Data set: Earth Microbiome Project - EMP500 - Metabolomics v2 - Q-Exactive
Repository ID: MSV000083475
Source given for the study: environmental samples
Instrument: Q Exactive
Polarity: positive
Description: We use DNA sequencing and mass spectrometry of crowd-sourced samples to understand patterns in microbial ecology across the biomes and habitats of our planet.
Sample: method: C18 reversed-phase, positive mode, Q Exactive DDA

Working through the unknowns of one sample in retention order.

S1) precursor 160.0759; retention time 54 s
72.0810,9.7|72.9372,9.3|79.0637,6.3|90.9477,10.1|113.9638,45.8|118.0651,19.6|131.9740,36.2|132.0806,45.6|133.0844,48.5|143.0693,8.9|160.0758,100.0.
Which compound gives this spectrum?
Mass differences fit CO to 132.0806, C2H2O to 118.0651. Likely Indole-3-acetaldehyde, O=CCc1c[nH]c2ccccc12 (C10H9NO, [M+H]+).

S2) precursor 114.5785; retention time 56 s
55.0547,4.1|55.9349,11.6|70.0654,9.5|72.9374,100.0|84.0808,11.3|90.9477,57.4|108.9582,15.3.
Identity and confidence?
No formula scored well. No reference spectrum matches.

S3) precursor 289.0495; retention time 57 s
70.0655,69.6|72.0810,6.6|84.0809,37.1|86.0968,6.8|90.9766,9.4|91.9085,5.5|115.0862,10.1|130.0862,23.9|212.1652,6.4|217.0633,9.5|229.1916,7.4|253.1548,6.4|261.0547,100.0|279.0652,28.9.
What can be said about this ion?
Mass differences fit CO to 261.0547. By mass alone: 130.0862 C6H12NO2+, 115.0862 C5H11N2O+, 86.0968 C5H12N+, 84.0809 C5H10N+, 72.0810 C4H10N+, 70.0655 C4H8N+. Commonly read as 84.0809 (lysine or pipecolate immonium), 70.0655 (proline immonium), though other structures fit. Candidate ion formulas, none certain: C12H15Cl2N2O2+, score 0.26. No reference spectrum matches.

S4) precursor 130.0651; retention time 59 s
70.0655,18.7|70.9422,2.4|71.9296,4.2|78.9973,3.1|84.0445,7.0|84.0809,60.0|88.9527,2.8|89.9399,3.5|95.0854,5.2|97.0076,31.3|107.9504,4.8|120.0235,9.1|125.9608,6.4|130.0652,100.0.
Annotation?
Ion formula probably C9H8N+.

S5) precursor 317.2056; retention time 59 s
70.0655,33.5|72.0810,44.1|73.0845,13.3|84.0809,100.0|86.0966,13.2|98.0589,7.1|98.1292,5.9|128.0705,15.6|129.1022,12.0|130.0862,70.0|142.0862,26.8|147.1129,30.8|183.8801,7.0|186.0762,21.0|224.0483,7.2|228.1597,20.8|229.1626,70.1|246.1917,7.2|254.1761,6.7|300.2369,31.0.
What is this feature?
By mass alone: 147.1129 C6H15N2O2+, 142.0862 C7H12NO2+, 130.0862 C6H12NO2+, 128.0705 C6H10NO2+, 86.0966 C5H12N+, 84.0809 C5H10N+, 72.0810 C4H10N+, 70.0655 C4H8N+. Commonly read as 84.0809 (lysine or pipecolate immonium), 70.0655 (proline immonium), though other structures fit. No formula scored well. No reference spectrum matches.

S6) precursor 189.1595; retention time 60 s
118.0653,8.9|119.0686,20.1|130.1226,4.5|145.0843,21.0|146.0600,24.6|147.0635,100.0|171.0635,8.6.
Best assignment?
Ion formula probably C9H21N2O2+. This ion alone may not settle the call. Some main peaks are unassigned, so the spectrum may be mixed.

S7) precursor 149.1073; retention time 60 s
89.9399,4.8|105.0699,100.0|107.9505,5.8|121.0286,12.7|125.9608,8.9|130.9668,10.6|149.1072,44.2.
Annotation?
Ion formula probably C9H13N2+.

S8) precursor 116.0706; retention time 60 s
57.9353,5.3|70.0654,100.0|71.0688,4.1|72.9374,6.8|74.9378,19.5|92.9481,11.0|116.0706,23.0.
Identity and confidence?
Mass differences fit CH2O2 to 70.0654. Likely Proline, O=C(O)C1CCCN1 (C5H9NO2, [M+H]+). Likely class: Carboxylic acids and derivatives.
Ranked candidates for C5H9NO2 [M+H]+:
- Proline, O=C(O)C1CCCN1 0.80
- something else 0.20

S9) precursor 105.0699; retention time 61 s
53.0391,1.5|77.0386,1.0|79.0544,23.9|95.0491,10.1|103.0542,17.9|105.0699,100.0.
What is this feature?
Ion formula C8H9+; adduct and structure open.

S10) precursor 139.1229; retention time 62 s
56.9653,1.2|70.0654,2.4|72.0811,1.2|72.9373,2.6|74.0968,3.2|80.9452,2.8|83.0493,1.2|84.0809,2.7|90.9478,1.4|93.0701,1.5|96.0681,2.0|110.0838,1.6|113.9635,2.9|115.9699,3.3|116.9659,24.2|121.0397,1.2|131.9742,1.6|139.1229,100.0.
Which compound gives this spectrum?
Ion formula probably C8H15N2+. This spectrum alone may not be enough to confirm it.

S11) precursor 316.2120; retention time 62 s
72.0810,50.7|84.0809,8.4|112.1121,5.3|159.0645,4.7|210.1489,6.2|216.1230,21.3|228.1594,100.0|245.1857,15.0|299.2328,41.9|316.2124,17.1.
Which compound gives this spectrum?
Ion formula probably C16H30NO5+.
Ranked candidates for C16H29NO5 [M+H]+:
- COC(=O)CCC(=O)OCCN1C(C)(C)CC(O)CC1(C)C 0.06
- CC1(C)CC(O)CC(C)(C)N1CCOC(=O)CCCC(=O)O (in silico) 0.05
- something else 0.89

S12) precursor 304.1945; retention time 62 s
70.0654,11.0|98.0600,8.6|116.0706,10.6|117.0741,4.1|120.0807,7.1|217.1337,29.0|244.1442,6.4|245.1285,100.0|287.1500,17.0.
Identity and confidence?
By mass alone: 116.0706 C5H10NO2+, 98.0600 C5H8NO+, 70.0654 C4H8N+. No formula scored well. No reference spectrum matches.

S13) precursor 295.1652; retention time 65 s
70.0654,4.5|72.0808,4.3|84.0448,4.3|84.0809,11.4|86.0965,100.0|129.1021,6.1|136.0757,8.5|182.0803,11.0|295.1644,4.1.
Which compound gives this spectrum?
[M+H]+ of C15H22N2O4; a weak lead is H-Leu-Tyr-OH, CC(C)CC(N)C(=O)NC(Cc1ccc(O)cc1)C(=O)O or something close to it. Likely class: Carboxylic acids and derivatives.
Ranked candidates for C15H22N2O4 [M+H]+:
- H-Leu-Tyr-OH, CC(C)CC(N)C(=O)NC(Cc1ccc(O)cc1)C(=O)O 0.63
- Ile-Tyr, CCC(C)C(N)C(=O)NC(Cc1ccc(O)cc1)C(=O)O 0.11
- something else 0.26

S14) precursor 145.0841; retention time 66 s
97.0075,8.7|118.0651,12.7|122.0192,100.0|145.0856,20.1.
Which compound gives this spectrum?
Ion formula probably C10H10N+. The selected precursor is its M+1 isotope peak.

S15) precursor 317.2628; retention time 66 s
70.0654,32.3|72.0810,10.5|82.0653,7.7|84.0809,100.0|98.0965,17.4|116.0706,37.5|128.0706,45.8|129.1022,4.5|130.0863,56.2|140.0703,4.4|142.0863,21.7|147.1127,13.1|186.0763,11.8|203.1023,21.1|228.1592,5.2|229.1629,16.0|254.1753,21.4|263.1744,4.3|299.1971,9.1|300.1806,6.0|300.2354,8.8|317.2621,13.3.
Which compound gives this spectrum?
By mass alone: 116.0706 C5H10NO2+, 98.0965 C6H12N+, 84.0809 C5H10N+, 82.0653 C5H8N+, 72.0810 C4H10N+, 70.0654 C4H8N+. Commonly read as 84.0809 (lysine or pipecolate immonium), 70.0654 (proline immonium), though other structures fit. No formula scored well. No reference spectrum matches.

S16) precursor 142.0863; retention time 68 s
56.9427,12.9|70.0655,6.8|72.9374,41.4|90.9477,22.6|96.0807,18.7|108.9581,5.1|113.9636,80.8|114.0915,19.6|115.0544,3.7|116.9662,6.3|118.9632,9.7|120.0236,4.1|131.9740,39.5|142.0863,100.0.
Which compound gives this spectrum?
Mass differences fit CO to 114.0915, CH2O2 to 96.0807. Ion formula probably C7H12NO2+. Some main peaks are unassigned, so the spectrum may be mixed.
